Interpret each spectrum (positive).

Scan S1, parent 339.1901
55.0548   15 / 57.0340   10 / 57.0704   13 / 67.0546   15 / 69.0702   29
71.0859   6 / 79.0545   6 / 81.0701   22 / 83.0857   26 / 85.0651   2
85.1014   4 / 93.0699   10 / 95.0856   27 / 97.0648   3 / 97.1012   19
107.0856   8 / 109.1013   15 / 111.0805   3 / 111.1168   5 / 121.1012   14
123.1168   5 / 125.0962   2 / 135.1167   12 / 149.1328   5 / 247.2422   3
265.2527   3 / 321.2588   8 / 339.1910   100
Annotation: Fragments with one fitting formula: 149.1328 C11H17+, 125.0962 C8H13O+, 123.1168 C9H15+, 111.1168 C8H15+, 111.0805 C7H11O+, 109.1013 C8H13+, 107.0856 C8H11+, 97.1012 C7H13+, 97.0648 C6H9O+, 95.0856 C7H11+, 93.0699 C7H9+, 85.1014 C6H13+, 85.0651 C5H9O+, 83.0857 C6H11+, 81.0701 C6H9+, 79.0545 C6H7+, 71.0859 C5H11+, 69.0702 C5H9+, 67.0546 C5H7+, 57.0340 C3H5O+. RT = 393 s

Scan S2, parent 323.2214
55.0548   17 = C4H7+ / 57.0704   57 = C4H9+ / 62.0604   23 / 67.0546   23 = C5H7+ / 71.0860   33 = C5H11+
79.0544   20 = C6H7+ / 81.0699   24 = C6H9+ / 83.0856   16 = C6H11+ / 85.0649   78 = C5H9O+ / 93.0700   34 = C7H9+
95.0857   22 = C7H11+ / 97.1011   20 = C7H13+ / 99.0805   30 = C6H11O+ / 107.0855   25 = C8H11+ / 109.1013   30 = C8H13+
125.0959   19 = C8H13O+ (loss of C11H18O3) / 137.0959   31 = C9H13O+ (loss of C10H18O3) / 145.1015   17 = C11H13+ (loss of C8H18O4) / 151.1118   18 = C10H15O+ (loss of C9H16O3) / 163.1120   17 = C11H15O+ (loss of C8H16O3)
165.0911   32 = C10H13O2+ (loss of C9H18O2) / 179.1071   20 = C11H15O2+ (loss of C8H16O2) / 193.1223   47 = C12H17O2+ (loss of C7H14O2) / 207.1382   33 = C13H19O2+ (loss of C6H12O2) / 245.1900   33 = C17H25O+ (loss of C2H6O3)
273.1844   32 = C18H25O2+ (loss of CH6O2) / 291.1951   100 = C18H27O3+ (loss of CH4O) / 323.2206   58 = C19H31O4+ precursor
Annotation: A weak lead: FA 18:4;O2 methyl ester, C19H30O4, [M+H]+. RT = 393 s

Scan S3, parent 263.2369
57.0704   13 = C4H9+ / 67.0546   31 = C5H7+ (loss of C13H24O) / 69.0702   12 = C5H9+ (loss of C13H22O) / 71.0858   9 = C5H11+ (loss of C13H20O) / 79.0544   10 = C6H7+ (loss of C12H24O)
81.0700   58 = C6H9+ (loss of C12H22O) / 83.0857   10 = C6H11+ (loss of C12H20O) / 91.0541   10 = C7H7+ (loss of C11H24O) / 93.0699   16 = C7H9+ (loss of C11H22O) / 95.0855   63 = C7H11+ (loss of C11H20O)
105.0699   12 = C8H9+ (loss of C10H22O) / 107.0855   17 = C8H11+ (loss of C10H20O) / 109.1012   47 = C8H13+ (loss of C10H18O) / 119.0855   19 = C9H11+ (loss of C9H20O) / 121.1012   24
123.1168   21 = C9H15+ (loss of C9H16O) / 133.1012   24 / 135.1168   18 / 137.1323   9 = C10H17+ (loss of C8H14O) / 147.1168   19 = C11H15+ (loss of C7H16O)
149.1326   16 = C11H17+ (loss of C7H14O) / 161.1324   19 = C12H17+ (loss of C6H14O) / 163.1482   13 = C12H19+ (loss of C6H12O) / 165.1640   8 = C12H21+ (loss of C6H10O) / 175.1482   13 = C13H19+ (loss of C5H12O)
189.1638   10 = C14H21+ (loss of C4H10O) / 245.2264   62 = C18H29+ (loss of H2O) / 263.2369   100 = C18H31O+ precursor
Annotation: The ion is C18H31O+. Likely class: Fatty Acyls. RT = 395 s

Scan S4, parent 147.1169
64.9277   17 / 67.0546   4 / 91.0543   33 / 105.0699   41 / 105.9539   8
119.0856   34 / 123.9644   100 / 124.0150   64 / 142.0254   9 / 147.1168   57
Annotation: Ion formula probably C11H15+. Some main peaks are unassigned, so the spectrum may be mixed. RT = 399 s

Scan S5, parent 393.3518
57.0704   17 = C4H9+ / 67.0546   15 = C5H7+ / 69.0703   16 = C5H9+ / 71.0859   16 = C5H11+ / 81.0699   28 = C6H9+
83.0856   22 = C6H11+ / 95.0855   38 = C7H11+ / 98.9842   18 / 107.0857   19 = C8H11+ / 109.1013   33 = C8H13+
121.1013   18 / 123.1168   21 = C9H15+ / 133.1015   15 / 135.1166   19 / 145.1010   11 = C11H13+
147.1167   43 = C11H15+ / 149.1325   20 = C11H17+ / 155.0103   50 / 159.1168   19 = C12H15+ / 161.1328   29 = C12H17+
163.1482   13 = C12H19+ / 173.1322   13 = C13H17+ / 175.1480   18 = C13H19+ / 177.1634   12 = C13H21+ / 187.1480   10 = C14H19+
203.1794   11 = C15H23+ (loss of C14H22) / 255.2100   12 = C19H27+ (loss of C10H18) / 393.3519   100 = C29H45+ precursor
Annotation: The ion is C29H45+. This ion alone may not settle the call. RT = 399 s

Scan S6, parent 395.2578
55.0547   5 = C4H7+ / 57.0340   12 = C3H5O+ / 57.0704   10 = C4H9+ / 69.0702   11 = C5H9+ / 71.0858   7 = C5H11+
81.0701   6 = C6H9+ / 83.0857   14 = C6H11+ / 85.1013   5 = C6H13+ / 95.0857   7 = C7H11+ / 97.1013   15 = C7H13+
109.1012   5 = C8H13+ / 111.1169   6 = C8H15+ / 112.9998   75 / 155.0104   6 / 169.0260   100
207.1741   9 = C14H23O+ (loss of C7H17NaO2S)
Annotation: Ion formula probably C21H40NaO3S+. This ion alone may not settle the call. RT = 400 s

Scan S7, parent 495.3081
67.0546   4 = C5H7+ / 69.0702   4 = C5H9+ / 81.0701   9 = C6H9+ / 83.0857   5 = C6H11+ / 95.0856   10 = C7H11+
97.1013   5 = C7H13+ / 98.9842   54 = H4O4P+ / 109.1012   6 = C8H13+ / 155.0104   100 = C3H8O5P+ / 173.0210   24 = C3H10O6P+
229.0473   13 = C6H14O7P+
Annotation: Ion C24H48O8P+, likely [M+H]+ of C24H47O8P; structure open. Likely class: Glycerophospholipids. RT = 400 s

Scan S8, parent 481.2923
57.0340   8 = C3H5O+ / 57.0704   25 = C4H9+ / 67.0545   7 = C5H7+ / 69.0703   8 = C5H9+ / 71.0859   29 = C5H11+
81.0700   11 = C6H9+ / 83.0858   10 = C6H11+ / 85.1014   15 = C6H13+ / 95.0858   19 = C7H11+ / 97.1012   9 = C7H13+
98.9842   27 = H4O4P+ / 109.1014   17 = C8H13+ / 123.1171   8 = C9H15+ / 155.0102   56 = C3H8O5P+ / 327.2893   100 = C20H39O3+ (loss of C3H7O5P)
345.7151   4 / 463.2804   10
Annotation: Ion formula probably C23H46O8P+. Likely class: Glycerophospholipids. RT = 402 s

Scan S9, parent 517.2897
176.9924   100 = C3H7NaO5P+ / 195.0028   39 = C3H9NaO6P+ / 251.0292   64 = C6H13NaO7P+ / 425.2425   22 = C21H39NaO5P+ (loss of C3H8O3) / 517.2897   90 = C24H47NaO8P+ precursor
Annotation: A weak lead: LPG O-18:2, C24H47O8P, [M+Na]+. RT = 402 s

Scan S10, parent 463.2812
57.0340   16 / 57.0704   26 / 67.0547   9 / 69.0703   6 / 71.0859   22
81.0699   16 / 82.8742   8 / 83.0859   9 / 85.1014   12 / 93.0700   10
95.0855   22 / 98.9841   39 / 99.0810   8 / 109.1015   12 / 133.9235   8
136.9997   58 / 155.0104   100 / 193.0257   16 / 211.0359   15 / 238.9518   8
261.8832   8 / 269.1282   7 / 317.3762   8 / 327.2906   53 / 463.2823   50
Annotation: Fragments with one fitting formula: 109.1015 C8H13+, 99.0810 C6H11O+, 95.0855 C7H11+, 93.0700 C7H9+, 85.1014 C6H13+, 83.0859 C6H11+, 81.0699 C6H9+, 71.0859 C5H11+, 69.0703 C5H9+, 67.0547 C5H7+, 57.0704 C4H9+, 57.0340 C3H5O+. Tentative formulas, best first: C23H44O7P+, score 0.24. RT = 402 s

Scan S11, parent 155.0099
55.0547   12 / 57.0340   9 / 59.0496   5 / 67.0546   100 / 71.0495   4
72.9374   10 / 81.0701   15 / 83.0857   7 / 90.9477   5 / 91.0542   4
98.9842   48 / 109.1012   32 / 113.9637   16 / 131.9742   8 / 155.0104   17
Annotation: Ion formula probably C3H8O5P+. A better scan would help confirm this. Some main peaks are unassigned, so the spectrum may be mixed. RT = 403 s

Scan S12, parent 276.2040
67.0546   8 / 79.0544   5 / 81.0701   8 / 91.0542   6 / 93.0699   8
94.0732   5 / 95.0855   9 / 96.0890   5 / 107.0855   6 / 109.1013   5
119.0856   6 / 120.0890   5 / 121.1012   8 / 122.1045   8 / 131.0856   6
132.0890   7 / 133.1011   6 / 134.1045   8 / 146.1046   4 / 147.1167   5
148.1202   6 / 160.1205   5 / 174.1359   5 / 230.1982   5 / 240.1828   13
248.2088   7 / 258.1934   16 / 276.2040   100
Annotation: Ion formula probably C18H27O2+. What was isolated is the M+1 isotope of that ion. RT = 404 s

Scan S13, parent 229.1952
57.0340   2 / 67.0546   4 = C5H7+ (loss of C12H18) / 69.0702   2 = C5H9+ (loss of C12H16) / 79.0544   3 = C6H7+ (loss of C11H18) / 81.0701   6 = C6H9+ (loss of C11H16)
83.0857   2 = C6H11+ (loss of C11H14) / 91.0542   7 = C7H7+ (loss of C10H18) / 93.0699   3 = C7H9+ (loss of C10H16) / 95.0856   12 = C7H11+ (loss of C10H14) / 98.9842   17
105.0700   4 = C8H9+ (loss of C9H16) / 107.0855   5 = C8H11+ (loss of C9H14) / 109.1014   5 = C8H13+ (loss of C9H12) / 117.0697   2 = C9H9+ (loss of C8H16) / 119.0856   10 = C9H11+ (loss of C8H14)
121.1012   15 / 131.0856   4 = C10H11+ (loss of C7H14) / 133.1011   20 / 135.1167   9 / 145.1011   6 = C11H13+ (loss of C6H12)
147.1168   27 = C11H15+ (loss of C6H10) / 155.0104   35 / 159.1168   5 = C12H15+ (loss of C5H10) / 161.1323   6 = C12H17+ (loss of C5H8) / 173.1323   5 = C13H17+ (loss of C4H8)
187.1476   4 = C14H19+ (loss of C3H6) / 201.1638   2 = C15H21+ (loss of C2H4) / 229.1952   100 = C17H25+ precursor
Annotation: The ion is C17H25+. RT = 404 s

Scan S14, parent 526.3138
57.0704   14 = C4H9+ / 60.0448   8 = C2H6NO+ / 71.0858   12 = C5H11+ / 81.0701   5 = C6H9+ / 83.0856   4 = C6H11+
85.1013   9 = C6H13+ / 88.0394   54 = C3H6NO2+ / 95.0854   11 = C7H11+ / 97.1012   7 = C7H13+ / 98.9842   9 = H4O4P+
106.0498   35 = C3H8NO3+ / 155.0103   38 = C3H8O5P+ / 173.0205   6 = C3H10O6P+ / 227.2006   8 = C14H27O2+ / 267.2677   5 = C18H35O+
341.3052   100 = C21H41O3+ (loss of C3H8NO6P) / 354.2996   10 = C21H40NO3+ (loss of C3H9O6P) / 421.2698   10
Annotation: A weak lead: LPS 18:0, C24H48NO9P, [M+H]+. A better scan would help confirm this. RT = 406 s

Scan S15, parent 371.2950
81.0700   22 = C6H9+ / 83.0855   9 = C6H11+ / 93.0700   11 = C7H9+ / 95.0857   22 = C7H11+ / 105.0698   12 = C8H9+
107.0855   18 = C8H11+ / 109.1012   24 = C8H13+ / 115.0753   11 = C6H11O2+ / 119.0856   15 = C9H11+ / 121.1010   18
133.1013   15 / 135.1168   30 / 147.1171   15 = C11H15+ / 149.1325   18 = C11H17+ / 159.1171   10 = C12H15+
161.1327   16 = C12H17+ / 163.1483   8 = C12H19+ / 175.1484   12 = C13H19+ (loss of C12H20O2) / 187.1480   10 = C14H19+ (loss of C11H20O2) / 201.1635   9 = C15H21+ (loss of C10H18O2)
211.1481   9 = C16H19+ (loss of C9H20O2) / 215.1798   17 = C16H23+ (loss of C9H16O2) / 229.1954   10 = C17H25+ (loss of C8H14O2) / 235.1684   13 / 261.1853   12 = C17H25O2+ (loss of C8H14)
275.2012   8 = C18H27O2+ (loss of C7H12) / 321.2580   8 = C24H33+ (loss of CH6O2) / 371.2957   100 = C25H39O2+ precursor
Annotation: [M+H-2H2O]+ of C25H42O4; probably Methyl Deoxycholate, COC(=O)CCC(C)C1CCC2C3CCC4CC(O)CCC4(C)C3CC(O)C12C or a near isomer. Likely class: Steroids and steroid derivatives. RT = 406 s.
Candidates, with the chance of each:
Methyl Deoxycholate, COC(=O)CCC(C)C1CCC2C3CCC4CC(O)CCC4(C)C3CC(O)C12C as [M+H-2H2O]+, p=0.48
COC(=O)CCC(C)C1CCC2C3C(O)CC4CC(O)CCC4(C)C3CCC12C as [M+H-2H2O]+, p=0.06
COC(=O)CCC(C)C1CCC2C3CCC4C=CCCC4(C)C3CC(O)C12C as [M+H-H2O]+, p=0.05
COC(=O)CCC(C)C1CCC2C3CCC4CC(O)CCC4(C)C3C(O)CC12C as [M+H-2H2O]+, p=0.05
CC(CCC(=O)O)C1(C)CCC2C3C(O)CC4CC(O)CCC4(C)C3CCC21C as [M+H-2H2O]+, p=0.03
something else, p=0.33

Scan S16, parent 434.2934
57.0340   6 = C3H5O+ / 57.0703   7 = C4H9+ / 69.0702   6 = C5H9+ / 71.0858   4 = C5H11+ / 74.0062   8 = C2H4NS+
76.0217   9 = C2H6NS+ / 83.0860   8 = C6H11+ / 85.1013   8 = C6H13+ / 89.0056   16 = C3H5OS+ / 95.0856   9 = C7H11+
107.0163   13 = C3H7O2S+ / 109.1013   7 = C8H13+ / 120.0115   42 = C3H6NO2S+ / 122.0272   37 = C3H8NO2S+ / 132.0480   13 = C5H10NOS+
133.0317   13 = C5H9O2S+ / 160.0427   16 = C6H10NO2S+ / 161.0270   8 = C6H9O3S+ / 178.0531   17 = C6H12NO3S+ / 179.0372   100 = C6H11O4S+
196.0638   71 = C6H14NO4S+ / 198.9461   4 / 256.2635   10 = C16H34NO+ (loss of C6H10O4S) / 271.8553   4 / 280.2636   5 = C18H34NO+ (loss of C4H10O4S)
313.2746   15 = C19H37O3+ (loss of C3H7NO2S) / 326.2686   35 = C19H36NO3+ (loss of C3H8O2S) / 358.2415   46 = C19H36NO3S+ (loss of C3H8O2)
Annotation: [M+H]+ of C22H43NO5S; a weak lead is CCCCCCCCCCCCCCCC(=O)NC(CSCC(O)CO)C(=O)O or something close to it. Likely class: Carboxylic acids and derivatives. RT = 409 s.
Candidates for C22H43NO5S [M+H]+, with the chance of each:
CCCCCCCCCCCCCCCC(=O)NC(CSCC(O)CO)C(=O)O, p=0.51
CCCCCCCCCCCCCCCC(=O)NC(CSC(CO)CO)C(=O)O, p=0.09
something else, p=0.40

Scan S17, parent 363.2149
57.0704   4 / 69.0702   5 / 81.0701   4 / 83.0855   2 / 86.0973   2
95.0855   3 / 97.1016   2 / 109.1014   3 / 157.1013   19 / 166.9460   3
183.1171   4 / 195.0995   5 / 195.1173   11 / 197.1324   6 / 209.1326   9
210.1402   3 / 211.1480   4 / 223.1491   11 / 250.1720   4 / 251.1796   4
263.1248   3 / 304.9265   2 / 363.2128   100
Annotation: Fragments with one fitting formula: 157.1013 C12H13+, 109.1014 C8H13+, 97.1016 C7H13+, 95.0855 C7H11+, 83.0855 C6H11+, 81.0701 C6H9+, 69.0702 C5H9+, 57.0704 C4H9+. RT = 410 s

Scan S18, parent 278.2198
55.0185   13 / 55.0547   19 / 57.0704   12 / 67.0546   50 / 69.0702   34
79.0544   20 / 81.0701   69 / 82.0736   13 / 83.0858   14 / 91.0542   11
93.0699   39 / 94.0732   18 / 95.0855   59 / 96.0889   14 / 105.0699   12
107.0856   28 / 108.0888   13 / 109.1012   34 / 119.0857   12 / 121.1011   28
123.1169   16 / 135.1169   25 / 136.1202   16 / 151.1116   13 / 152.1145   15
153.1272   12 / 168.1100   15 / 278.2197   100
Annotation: The ion is C18H29O2+. Likely class: Fatty Acyls. What was isolated is the M+1 isotope of that ion. RT = 414 s

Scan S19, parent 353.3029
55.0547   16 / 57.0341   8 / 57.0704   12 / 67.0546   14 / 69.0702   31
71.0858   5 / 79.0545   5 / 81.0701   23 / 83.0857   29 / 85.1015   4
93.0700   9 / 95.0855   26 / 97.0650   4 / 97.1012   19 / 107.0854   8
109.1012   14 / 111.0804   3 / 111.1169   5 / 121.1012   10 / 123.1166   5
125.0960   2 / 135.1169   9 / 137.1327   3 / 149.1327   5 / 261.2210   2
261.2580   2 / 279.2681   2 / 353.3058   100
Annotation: Fragments with one fitting formula: 149.1327 C11H17+, 137.1327 C10H17+, 125.0960 C8H13O+, 123.1166 C9H15+, 111.1169 C8H15+, 111.0804 C7H11O+, 109.1012 C8H13+, 107.0854 C8H11+, 97.1012 C7H13+, 97.0650 C6H9O+, 95.0855 C7H11+, 93.0700 C7H9+, 85.1015 C6H13+, 83.0857 C6H11+, 81.0701 C6H9+, 79.0545 C6H7+, 71.0858 C5H11+, 69.0702 C5H9+, 67.0546 C5H7+, 57.0704 C4H9+, 55.0547 C4H7+. Tentative formulas, best first: C20H42NaO3+, score 0.12. RT = 417 s

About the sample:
Source given for the study: environmental samples
MS platform: Q Exactive
Preparation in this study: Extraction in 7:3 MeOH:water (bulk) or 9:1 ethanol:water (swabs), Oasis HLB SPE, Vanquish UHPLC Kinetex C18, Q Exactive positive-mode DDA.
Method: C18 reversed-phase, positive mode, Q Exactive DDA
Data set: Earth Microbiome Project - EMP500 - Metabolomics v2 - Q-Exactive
